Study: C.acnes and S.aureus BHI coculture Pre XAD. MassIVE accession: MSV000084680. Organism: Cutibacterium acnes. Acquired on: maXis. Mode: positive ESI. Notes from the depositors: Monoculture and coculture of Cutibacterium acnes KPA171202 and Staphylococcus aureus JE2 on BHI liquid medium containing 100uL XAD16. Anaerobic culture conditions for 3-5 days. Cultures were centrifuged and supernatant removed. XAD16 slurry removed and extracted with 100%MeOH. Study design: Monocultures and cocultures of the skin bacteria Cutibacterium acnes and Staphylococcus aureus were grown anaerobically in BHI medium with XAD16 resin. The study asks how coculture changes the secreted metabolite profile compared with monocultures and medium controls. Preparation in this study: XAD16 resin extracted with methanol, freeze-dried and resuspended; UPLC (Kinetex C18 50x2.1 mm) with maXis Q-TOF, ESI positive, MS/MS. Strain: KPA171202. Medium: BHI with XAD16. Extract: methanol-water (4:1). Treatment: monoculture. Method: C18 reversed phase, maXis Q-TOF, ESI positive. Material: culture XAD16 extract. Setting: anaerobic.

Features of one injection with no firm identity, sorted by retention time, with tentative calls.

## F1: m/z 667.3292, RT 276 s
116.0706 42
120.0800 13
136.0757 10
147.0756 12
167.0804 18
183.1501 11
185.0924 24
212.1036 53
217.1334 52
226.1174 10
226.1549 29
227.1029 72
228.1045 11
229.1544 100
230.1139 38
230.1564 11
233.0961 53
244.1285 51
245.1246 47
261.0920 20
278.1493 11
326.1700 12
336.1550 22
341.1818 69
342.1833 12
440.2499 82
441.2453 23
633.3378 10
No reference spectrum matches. No confident formula. Small ions: 147.0756 C5H11N2O3+, 136.0757 C8H10NO+, 120.0800 C8H10N+, 116.0706 C5H10NO2+.

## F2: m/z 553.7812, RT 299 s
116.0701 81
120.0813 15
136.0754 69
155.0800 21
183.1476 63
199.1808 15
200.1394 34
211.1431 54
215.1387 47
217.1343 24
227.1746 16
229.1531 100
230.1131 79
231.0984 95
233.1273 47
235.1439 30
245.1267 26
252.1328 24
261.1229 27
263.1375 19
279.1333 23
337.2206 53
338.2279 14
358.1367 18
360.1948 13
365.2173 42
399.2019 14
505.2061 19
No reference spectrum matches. No confident formula. Small ions: 136.0754 C8H10NO+, 120.0813 C8H10N+, 116.0701 C5H10NO2+. Possible markers: 136.0754 (tyrosine immonium), 120.0813 (phenylalanine immonium).

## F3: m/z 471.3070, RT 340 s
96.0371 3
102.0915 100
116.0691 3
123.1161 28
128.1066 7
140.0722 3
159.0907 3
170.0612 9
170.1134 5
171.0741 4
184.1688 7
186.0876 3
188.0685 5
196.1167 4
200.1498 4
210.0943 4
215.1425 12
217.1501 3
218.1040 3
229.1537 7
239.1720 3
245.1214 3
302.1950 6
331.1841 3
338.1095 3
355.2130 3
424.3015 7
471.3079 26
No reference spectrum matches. No confident formula. Small ions: 123.1161 C9H15+, 102.0915 C5H12NO+.
